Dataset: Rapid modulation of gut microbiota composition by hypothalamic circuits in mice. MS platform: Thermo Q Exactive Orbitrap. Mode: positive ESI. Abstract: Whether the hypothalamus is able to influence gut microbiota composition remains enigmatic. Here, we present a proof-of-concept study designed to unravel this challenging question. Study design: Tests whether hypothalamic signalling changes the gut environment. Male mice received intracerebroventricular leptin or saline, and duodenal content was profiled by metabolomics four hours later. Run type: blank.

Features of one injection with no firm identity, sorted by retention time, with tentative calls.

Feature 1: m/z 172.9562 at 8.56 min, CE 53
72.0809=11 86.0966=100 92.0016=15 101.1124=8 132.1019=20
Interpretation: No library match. No formula scored well.

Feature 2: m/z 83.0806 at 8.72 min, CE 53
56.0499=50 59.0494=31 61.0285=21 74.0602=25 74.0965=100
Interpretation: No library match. No formula scored well. The spectrum may be mixed.

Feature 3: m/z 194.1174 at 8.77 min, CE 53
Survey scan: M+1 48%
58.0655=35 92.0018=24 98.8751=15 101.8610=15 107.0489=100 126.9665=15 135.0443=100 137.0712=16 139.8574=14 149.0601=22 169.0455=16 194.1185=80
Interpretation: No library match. No formula scored well. Mass differences fit C2H7N to 149.0601, C3H9N to 135.0443.

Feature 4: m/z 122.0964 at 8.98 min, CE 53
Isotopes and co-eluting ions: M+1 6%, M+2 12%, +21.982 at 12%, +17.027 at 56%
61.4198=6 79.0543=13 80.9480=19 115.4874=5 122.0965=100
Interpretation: Ion formula C8H12N+; adduct and structure open. This scan alone may not settle the call.

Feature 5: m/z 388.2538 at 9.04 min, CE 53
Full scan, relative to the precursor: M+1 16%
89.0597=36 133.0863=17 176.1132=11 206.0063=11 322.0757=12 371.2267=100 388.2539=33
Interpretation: Ion formula C16H38NO9+; adduct and structure open.

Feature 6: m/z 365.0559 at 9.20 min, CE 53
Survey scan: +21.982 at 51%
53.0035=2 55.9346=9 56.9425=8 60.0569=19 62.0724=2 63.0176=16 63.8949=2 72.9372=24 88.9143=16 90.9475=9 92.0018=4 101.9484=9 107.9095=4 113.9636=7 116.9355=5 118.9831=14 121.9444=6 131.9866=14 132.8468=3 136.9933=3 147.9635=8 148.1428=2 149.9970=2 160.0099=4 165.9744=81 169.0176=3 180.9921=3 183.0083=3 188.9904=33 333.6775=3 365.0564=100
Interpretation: Likely inorganic or metal-containing ion.

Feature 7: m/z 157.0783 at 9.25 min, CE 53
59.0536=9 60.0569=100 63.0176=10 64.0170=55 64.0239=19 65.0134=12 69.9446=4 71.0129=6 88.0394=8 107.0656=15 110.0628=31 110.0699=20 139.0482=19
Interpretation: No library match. No formula scored well. The spectrum may be mixed.

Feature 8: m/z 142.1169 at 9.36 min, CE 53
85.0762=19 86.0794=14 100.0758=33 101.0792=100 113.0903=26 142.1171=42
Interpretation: Ion formula C6H13N4+; adduct and structure open. What was isolated is the M+1 isotope of that ion. The spectrum may be mixed.

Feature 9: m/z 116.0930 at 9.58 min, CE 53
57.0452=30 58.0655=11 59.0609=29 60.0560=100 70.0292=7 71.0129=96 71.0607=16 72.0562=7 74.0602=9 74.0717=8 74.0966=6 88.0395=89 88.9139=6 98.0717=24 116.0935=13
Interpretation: Ion formula probably C3H10N5+. The spectrum may be mixed.

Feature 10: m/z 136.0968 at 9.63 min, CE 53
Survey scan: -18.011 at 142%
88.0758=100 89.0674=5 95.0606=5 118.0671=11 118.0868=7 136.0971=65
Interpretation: Ion C5H14NO3+, likely [M+H]+ of C5H13NO3; structure open.
Peak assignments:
  88.0758 C4H10NO+ (loss of CH4O2)
  118.0868 C5H12NO2+ (loss of H2O)
  136.0971 C5H14NO3+ (precursor)
Ranked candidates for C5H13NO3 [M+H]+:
  6% 2-[2-hydroxyethyl(hydroxymethyl)amino]ethanol, OCCN(CO)CCO
  4% 2-hydroxy-N-(2-hydroxyethyl)-N-methylethanamine oxide, C[N+]([O-])(CCO)CCO (in silico)
  90% none of these

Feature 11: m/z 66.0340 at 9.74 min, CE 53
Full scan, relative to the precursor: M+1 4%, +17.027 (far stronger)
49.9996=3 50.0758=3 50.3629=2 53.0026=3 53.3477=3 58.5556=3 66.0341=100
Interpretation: Ion formula probably C4H4N+. This ion alone may not settle the call.

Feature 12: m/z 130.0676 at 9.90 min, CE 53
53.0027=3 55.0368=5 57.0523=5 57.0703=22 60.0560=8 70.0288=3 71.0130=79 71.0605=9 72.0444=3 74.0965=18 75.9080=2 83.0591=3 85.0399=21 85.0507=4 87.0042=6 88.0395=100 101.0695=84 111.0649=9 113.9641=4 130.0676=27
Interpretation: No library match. No formula scored well. The spectrum may be mixed.

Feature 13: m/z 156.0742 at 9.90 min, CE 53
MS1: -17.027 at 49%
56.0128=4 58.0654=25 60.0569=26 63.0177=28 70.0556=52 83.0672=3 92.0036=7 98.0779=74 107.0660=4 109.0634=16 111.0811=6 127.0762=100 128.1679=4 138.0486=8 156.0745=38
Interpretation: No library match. No formula scored well.

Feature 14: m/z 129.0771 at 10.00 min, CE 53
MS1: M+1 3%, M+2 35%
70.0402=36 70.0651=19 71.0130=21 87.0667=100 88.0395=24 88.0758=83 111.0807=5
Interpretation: Ion C4H9N4O+, likely [M+H]+ of C4H8N4O; structure open.

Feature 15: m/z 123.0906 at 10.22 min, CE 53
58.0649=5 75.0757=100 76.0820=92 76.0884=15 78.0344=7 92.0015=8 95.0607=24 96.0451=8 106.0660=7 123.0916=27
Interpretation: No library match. No formula scored well. The spectrum may be mixed.

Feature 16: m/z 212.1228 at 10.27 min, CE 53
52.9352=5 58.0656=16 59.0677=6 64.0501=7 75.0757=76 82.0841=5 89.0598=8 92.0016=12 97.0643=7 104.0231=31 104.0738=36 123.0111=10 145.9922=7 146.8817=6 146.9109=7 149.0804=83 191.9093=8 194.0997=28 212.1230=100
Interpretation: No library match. No formula scored well.
